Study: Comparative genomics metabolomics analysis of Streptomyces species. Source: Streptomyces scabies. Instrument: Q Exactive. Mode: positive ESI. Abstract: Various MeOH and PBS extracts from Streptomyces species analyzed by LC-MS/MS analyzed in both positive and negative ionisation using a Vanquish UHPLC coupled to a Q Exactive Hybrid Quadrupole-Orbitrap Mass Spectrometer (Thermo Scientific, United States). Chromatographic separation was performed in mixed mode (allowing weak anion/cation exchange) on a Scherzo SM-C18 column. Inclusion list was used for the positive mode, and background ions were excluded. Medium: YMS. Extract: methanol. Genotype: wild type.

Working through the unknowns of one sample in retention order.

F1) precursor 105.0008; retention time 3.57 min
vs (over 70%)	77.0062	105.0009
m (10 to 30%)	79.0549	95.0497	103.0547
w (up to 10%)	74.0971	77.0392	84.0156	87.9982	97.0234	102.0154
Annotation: Best ion formula, uncertain: C3H5O2S+. Another ion of the same compound would help confirm this. (p = 0.89)

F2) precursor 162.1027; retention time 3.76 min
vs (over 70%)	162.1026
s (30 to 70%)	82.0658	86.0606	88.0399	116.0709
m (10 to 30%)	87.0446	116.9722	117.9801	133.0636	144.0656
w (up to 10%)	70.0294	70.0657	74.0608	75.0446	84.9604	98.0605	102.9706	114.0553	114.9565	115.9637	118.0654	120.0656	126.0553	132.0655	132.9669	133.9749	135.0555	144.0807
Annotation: Low-mass fragments fit 118.0654 C8H8N+, 70.0657 C4H8N+.

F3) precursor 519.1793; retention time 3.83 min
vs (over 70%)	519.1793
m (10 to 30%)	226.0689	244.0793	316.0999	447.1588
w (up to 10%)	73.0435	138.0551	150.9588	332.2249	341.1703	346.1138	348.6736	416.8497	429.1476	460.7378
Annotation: Fragment formulas: 447.1588 C16H28N2NaO11+, 429.1476 C16H26N2NaO10+, 316.0999 C11H19NNaO8+, 244.0793 C8H15NNaO6+, 226.0689 C8H13NNaO5+, 138.0551 C7H8NO2+. Likely (NAG)(NAM)-None, CC(=O)NC1C(OC2C(CO)OC(O)C(NC(C)=O)C2OC(C)C(=O)O)OC(CO)C(O)C1O (C19H32N2O13, [M+Na]+). (p = 0.72).
Candidates for C19H32N2O13 [M+Na]+, with the chance of each: (NAG)(NAM)-None, CC(=O)NC1C(OC2C(CO)OC(O)C(NC(C)=O)C2OC(C)C(=O)O)OC(CO)C(O)C1O 72%; CC(=O)NC(C=O)C(OC(C)C(=O)O)C(OC1OC(CO)C(O)C(O)C1NC(C)=O)C(O)CO 10%; beta-MurNAc-(1->4)-GlcpNAc, CC(=O)NC1C(O)OC(CO)C(OC2OC(CO)C(O)C(OC(C)C(=O)O)C2NC(C)=O)C1O 3%; not listed 15%

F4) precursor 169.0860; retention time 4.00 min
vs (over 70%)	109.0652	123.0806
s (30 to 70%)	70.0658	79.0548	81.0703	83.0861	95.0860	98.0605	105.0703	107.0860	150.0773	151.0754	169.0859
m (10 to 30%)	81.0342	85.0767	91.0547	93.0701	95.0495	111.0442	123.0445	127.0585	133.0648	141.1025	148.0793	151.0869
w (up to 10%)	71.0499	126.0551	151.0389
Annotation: Neutral losses: CH2O2 to 123.0806, C2H4O2 to 109.0652, CH2O2 + H2O to 105.0703, C2H2O3 to 95.0860. Low-mass fragments fit 123.0806 C8H11O+, 109.0652 C7H9O+, 95.0860 C7H11+.

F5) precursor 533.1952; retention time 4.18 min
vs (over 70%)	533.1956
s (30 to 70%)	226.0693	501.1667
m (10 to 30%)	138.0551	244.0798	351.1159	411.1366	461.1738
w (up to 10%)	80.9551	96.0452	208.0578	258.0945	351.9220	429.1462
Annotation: Fragments: 461.1738 C17H30N2NaO11+, 244.0798 C8H15NNaO6+, 226.0693 C8H13NNaO5+, 138.0551 C7H8NO2+. Likely formula C20H34N2O13 ([M+Na]+, ion C20H34N2NaO13+). (p = 0.97).
Candidates for C20H34N2O13 [M+Na]+, with the chance of each: COC1OC(CO)C(OC2OC(CO)C(O)C(O)C2NC(C)=O)C(OC(C)C(=O)O)C1NC(C)=O (in silico) 18%; not listed 82%

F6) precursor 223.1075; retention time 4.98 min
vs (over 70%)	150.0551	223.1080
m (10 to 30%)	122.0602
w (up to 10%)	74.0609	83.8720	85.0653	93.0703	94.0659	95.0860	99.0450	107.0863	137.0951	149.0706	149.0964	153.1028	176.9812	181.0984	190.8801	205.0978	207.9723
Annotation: Assigned ions: 205.0978 C11H13N2O2+, 150.0551 C8H8NO2+, 149.0964 C10H13O+, 122.0602 C7H8NO+. Likely formula C11H14N2O3 ([M+H]+, ion C11H15N2O3+). (p = 0.74)

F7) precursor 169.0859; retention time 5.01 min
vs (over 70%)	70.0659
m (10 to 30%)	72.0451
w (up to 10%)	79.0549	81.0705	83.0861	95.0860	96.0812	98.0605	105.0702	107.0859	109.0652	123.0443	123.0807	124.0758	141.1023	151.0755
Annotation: Low-mass fragments fit 123.0807 C8H11O+, 109.0652 C7H9O+, 95.0860 C7H11+.

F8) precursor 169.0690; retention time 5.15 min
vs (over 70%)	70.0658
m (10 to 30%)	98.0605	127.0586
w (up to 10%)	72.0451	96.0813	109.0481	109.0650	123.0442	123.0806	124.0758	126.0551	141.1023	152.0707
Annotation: Best ion formula, uncertain: C8H10NO3+. The selected precursor is its M+1 isotope peak. (p = 0.66)

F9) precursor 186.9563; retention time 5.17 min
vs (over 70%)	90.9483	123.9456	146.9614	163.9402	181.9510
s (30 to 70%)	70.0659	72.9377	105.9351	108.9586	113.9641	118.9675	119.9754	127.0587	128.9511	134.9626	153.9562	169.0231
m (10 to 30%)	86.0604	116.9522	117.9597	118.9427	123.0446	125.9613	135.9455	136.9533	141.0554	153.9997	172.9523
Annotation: Likely inorganic or metal-containing ion. (p = 0.80)

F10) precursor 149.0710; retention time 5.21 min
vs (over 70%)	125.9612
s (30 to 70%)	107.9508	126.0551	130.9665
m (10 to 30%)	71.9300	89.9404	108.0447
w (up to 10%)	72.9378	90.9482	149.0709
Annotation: Ion formula C8H9N2O+; adduct and structure open. Another ion of the same compound would help confirm this. Much of the strong signal is not assigned to this ion.

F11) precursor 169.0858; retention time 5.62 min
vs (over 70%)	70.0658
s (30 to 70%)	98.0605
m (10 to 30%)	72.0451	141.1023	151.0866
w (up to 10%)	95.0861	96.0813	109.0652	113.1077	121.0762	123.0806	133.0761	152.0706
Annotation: Low-mass fragments fit 121.0762 C7H9N2+, 98.0605 C5H8NO+, 96.0813 C6H10N+.

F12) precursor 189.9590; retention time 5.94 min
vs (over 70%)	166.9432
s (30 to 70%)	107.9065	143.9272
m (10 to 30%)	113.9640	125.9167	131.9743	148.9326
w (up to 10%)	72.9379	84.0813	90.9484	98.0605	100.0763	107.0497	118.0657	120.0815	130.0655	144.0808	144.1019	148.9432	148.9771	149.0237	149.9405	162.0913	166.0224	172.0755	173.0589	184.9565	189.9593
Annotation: Likely inorganic or metal-containing ion. (p = 0.80)

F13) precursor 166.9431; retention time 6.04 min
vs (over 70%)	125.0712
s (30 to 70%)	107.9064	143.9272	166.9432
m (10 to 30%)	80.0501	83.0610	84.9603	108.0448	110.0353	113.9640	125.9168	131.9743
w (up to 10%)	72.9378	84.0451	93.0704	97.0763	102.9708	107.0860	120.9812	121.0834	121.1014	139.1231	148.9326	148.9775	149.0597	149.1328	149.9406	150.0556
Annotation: Likely iron adduct ion: FeC2H6NO2Cl+. (p = 0.93)

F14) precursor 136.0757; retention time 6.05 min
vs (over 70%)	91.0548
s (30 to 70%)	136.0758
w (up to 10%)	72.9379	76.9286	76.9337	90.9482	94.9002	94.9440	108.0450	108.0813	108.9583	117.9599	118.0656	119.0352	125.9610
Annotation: Ion formula C8H10NO+; adduct and structure open. A better scan would help confirm this. (p = 0.98)

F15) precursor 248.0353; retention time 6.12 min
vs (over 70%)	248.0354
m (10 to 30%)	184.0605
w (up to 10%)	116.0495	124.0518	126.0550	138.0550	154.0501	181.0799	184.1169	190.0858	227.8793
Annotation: Low-mass fragments fit 154.0501 C7H8NO3+, 126.0550 C6H8NO2+.

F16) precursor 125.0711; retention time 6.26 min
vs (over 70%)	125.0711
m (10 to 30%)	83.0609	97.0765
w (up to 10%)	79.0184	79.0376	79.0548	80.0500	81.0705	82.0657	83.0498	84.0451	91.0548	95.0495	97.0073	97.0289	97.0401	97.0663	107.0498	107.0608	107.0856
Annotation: Peaks explained: 97.0765 C5H9N2+, 83.0609 C4H7N2+, 79.0184 C5H3O+. Likely formula C6H8N2O ([M+H]+, ion C6H9N2O+). (p = 0.70)

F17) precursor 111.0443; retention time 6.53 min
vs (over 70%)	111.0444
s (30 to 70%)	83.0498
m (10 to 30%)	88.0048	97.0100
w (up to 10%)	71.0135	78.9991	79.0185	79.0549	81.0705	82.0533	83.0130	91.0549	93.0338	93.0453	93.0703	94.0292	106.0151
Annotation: Peaks explained: 83.0498 C5H7O+, 79.0185 C5H3O+. Ion formula C6H7O2+; adduct and structure open.

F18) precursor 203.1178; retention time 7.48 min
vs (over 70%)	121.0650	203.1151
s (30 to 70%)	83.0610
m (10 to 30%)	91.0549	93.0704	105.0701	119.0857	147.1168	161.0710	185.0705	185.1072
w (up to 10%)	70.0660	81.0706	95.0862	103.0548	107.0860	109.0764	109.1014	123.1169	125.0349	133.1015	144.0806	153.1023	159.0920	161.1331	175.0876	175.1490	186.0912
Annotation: Neutral losses: H2O to 185.1072, C3H6 to 161.0710. Low-mass fragments fit 161.0710 C9H9N2O+, 147.1168 C11H15+, 121.0650 C8H9O+.

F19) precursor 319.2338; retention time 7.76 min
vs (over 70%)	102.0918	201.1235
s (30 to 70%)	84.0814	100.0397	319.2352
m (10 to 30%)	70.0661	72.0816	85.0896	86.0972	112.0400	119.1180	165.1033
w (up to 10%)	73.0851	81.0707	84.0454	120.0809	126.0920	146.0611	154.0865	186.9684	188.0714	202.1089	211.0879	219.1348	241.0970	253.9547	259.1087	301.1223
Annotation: Peaks explained: 201.1235 C9H17N2O3+, 102.0918 C5H12NO+. Likely formula C14H30N4O4 ([M+H]+, ion C14H31N4O4+). (p = 0.89).
Candidates for C14H30N4O4 [M+H]+, with the chance of each: NCCCCCN(O)C(=O)CCC(=O)NCCCCCNO (in silico) 17%; NCCCCCN(O)C(=O)CCC(=O)N(O)CCCCCN (in silico) 4%; not listed 79%
